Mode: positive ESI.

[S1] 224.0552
178.0862 100
132.0809 92
146.0237 66
120.0446 44 C7H6NO+ (loss of C3H4O4)
206.0448 42 C10H8NO4+ (loss of H2O)
105.0702 12 C8H9+ (loss of C2HNO5)
188.0341 11 C10H6NO3+ (loss of 2 H2O)
124.0395 7 C6H6NO2+ (loss of C4H4O3)
164.0342 6 C8H6NO3+ (loss of C2H4O2)
138.0550 5 C7H8NO2+ (loss of C3H2O3)
103.0546 5 C8H7+ (loss of C2H3NO5)
178.0506 5 C9H8NO3+ (loss of CH2O2)
178.0323 4
117.0575 4
130.0651 3
Which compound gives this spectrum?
Ion formula C10H10NO5+; adduct and structure open. Retention 10.7 min.

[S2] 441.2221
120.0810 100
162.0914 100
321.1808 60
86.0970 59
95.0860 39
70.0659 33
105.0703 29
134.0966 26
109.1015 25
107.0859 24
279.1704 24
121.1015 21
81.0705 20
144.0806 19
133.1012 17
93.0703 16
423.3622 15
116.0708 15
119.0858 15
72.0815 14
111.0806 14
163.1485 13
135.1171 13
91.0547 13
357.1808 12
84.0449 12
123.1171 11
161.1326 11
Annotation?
Neutral losses: C6H10O5 to 279.1704. Low-mass fragments fit 163.1485 C12H19+, 162.0914 C10H12NO+, 161.1326 C12H17+, 144.0806 C10H10N+, 135.1171 C10H15+, 134.0966 C9H12N+, 133.1012 C10H13+, 123.1171 C9H15+, 121.1015 C9H13+, 120.0810 C8H10N+, 119.0858 C9H11+, 116.0708 C5H10NO2+, 111.0806 C7H11O+, 109.1015 C8H13+, 107.0859 C8H11+, 105.0703 C8H9+, 95.0860 C7H11+, 93.0703 C7H9+, 91.0547 C7H7+, 86.0970 C5H12N+, 84.0449 C4H6NO+, 81.0705 C6H9+. Often a marker: 120.0810 (phenylalanine immonium), 86.0970 (leucine or isoleucine immonium); isomers are possible. Retention 10.7 min.

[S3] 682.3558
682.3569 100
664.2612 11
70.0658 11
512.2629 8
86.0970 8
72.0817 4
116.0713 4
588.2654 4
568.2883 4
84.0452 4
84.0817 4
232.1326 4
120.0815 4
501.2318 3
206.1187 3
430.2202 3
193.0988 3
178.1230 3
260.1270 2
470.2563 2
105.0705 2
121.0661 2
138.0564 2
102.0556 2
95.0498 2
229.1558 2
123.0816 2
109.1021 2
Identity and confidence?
Low-mass fragments fit 120.0815 C8H10N+, 116.0713 C5H10NO2+, 105.0705 C8H9+, 102.0556 C4H8NO2+, 86.0970 C5H12N+. Often a marker: 120.0815 (phenylalanine immonium), 86.0970 (leucine or isoleucine immonium); isomers are possible. Retention 10.8 min.

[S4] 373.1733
373.1736 100 precursor
148.0604 42 C5H10NO4+
86.0970 34 C5H12N+
345.1784 30 C17H26N2NaO4+ (loss of CO)
193.0584 25 C7H10N2NaO3+ (loss of C11H16O2)
84.0450 21 C4H6NO+
130.0500 20 C5H8NO3+
124.0371 19 C4H7NNaO2+
102.0554 18 C4H8NO2+
81.0705 15 C6H9+
198.1490 15 C11H20NO2+ (loss of C7H6NNaO3)
109.0652 8 C7H9O+
70.0659 5 C4H8N+
79.0549 4 C6H7+
96.0425 4 C3H7NNaO+
181.0498 4 C9H9O4+ (loss of C9H17N2NaO)
165.0636 3 C6H10N2NaO2+
180.1018 3 C10H14NO2+ (loss of C8H12NNaO3)
107.0495 2 C7H7O+
72.0815 2 C4H10N+
84.0813 2 C5H10N+
116.0708 2 C5H10NO2+
110.0217 2 C3H5NNaO2+
105.0705 2 C8H9+
226.1083 2 C11H16NO4+ (loss of C7H10NNaO)
290.1368 2
120.0813 1
91.0548 1
Which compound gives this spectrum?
Best ion formula, uncertain: C18H26N2NaO5+. Retention 10.7 min.

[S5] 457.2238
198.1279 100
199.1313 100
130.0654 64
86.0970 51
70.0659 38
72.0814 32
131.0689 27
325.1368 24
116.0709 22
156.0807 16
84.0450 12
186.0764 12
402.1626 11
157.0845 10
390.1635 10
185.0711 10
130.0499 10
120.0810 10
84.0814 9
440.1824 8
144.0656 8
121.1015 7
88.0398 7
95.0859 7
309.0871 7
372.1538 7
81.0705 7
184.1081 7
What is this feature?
Low-mass fragments fit 156.0807 C11H10N+, 144.0656 C6H10NO3+, 130.0654 C9H8N+, 130.0499 C5H8NO3+, 121.1015 C9H13+, 120.0810 C8H10N+, 116.0709 C5H10NO2+, 95.0859 C7H11+, 88.0398 C3H6NO2+, 86.0970 C5H12N+, 84.0814 C5H10N+, 84.0450 C4H6NO+. Often a marker: 130.0654 (indole methylene), 86.0970 (leucine or isoleucine immonium); isomers are possible. Retention 10.9 min.

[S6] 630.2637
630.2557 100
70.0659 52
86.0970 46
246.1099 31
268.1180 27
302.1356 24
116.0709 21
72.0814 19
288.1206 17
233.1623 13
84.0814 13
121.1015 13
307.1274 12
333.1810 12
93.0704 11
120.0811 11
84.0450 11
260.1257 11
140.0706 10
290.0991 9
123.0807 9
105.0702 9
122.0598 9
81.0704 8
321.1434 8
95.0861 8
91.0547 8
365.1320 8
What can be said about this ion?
Low-mass fragments fit 140.0706 C7H10NO2+, 123.0807 C8H11O+, 122.0598 C7H8NO+, 121.1015 C9H13+, 120.0811 C8H10N+, 116.0709 C5H10NO2+, 105.0702 C8H9+, 95.0861 C7H11+, 93.0704 C7H9+, 91.0547 C7H7+, 86.0970 C5H12N+, 84.0814 C5H10N+, 84.0450 C4H6NO+, 81.0704 C6H9+, 72.0814 C4H10N+. Often a marker: 120.0811 (phenylalanine immonium), 91.0547 (benzyl or tropylium), 86.0970 (leucine or isoleucine immonium); isomers are possible. Retention 10.6 min.

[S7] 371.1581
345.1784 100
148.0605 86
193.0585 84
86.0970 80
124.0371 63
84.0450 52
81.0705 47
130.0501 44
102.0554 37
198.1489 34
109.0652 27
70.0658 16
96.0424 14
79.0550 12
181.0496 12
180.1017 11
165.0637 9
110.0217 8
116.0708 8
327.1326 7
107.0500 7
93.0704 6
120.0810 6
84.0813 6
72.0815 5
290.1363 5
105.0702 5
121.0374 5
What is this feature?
Low-mass fragments fit 148.0605 C5H10NO4+, 130.0501 C5H8NO3+, 120.0810 C8H10N+, 116.0708 C5H10NO2+, 109.0652 C7H9O+, 102.0554 C4H8NO2+, 93.0704 C7H9+, 86.0970 C5H12N+, 84.0813 C5H10N+, 84.0450 C4H6NO+. Often a marker: 86.0970 (leucine or isoleucine immonium), 84.0450 (glutamate or glutamine fragment); isomers are possible. Retention 10.7 min.

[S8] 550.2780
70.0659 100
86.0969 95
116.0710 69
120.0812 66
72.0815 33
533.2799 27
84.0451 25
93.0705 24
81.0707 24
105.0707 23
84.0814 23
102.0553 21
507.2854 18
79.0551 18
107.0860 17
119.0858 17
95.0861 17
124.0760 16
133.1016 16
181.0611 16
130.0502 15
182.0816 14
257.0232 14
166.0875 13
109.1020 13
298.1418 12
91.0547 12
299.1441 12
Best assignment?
Low-mass fragments fit 133.1016 C10H13+, 130.0502 C5H8NO3+, 124.0760 C7H10NO+, 120.0812 C8H10N+, 119.0858 C9H11+, 116.0710 C5H10NO2+, 107.0860 C8H11+, 102.0553 C4H8NO2+, 95.0861 C7H11+, 93.0705 C7H9+, 91.0547 C7H7+, 86.0969 C5H12N+. Often a marker: 120.0812 (phenylalanine immonium), 86.0969 (leucine or isoleucine immonium); isomers are possible. Retention 10.8 min.

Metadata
Organism: Streptomyces cattleya
Instrument: Q Exactive
Genotype: wild type
Medium: R5A
Extract: methanol
Project: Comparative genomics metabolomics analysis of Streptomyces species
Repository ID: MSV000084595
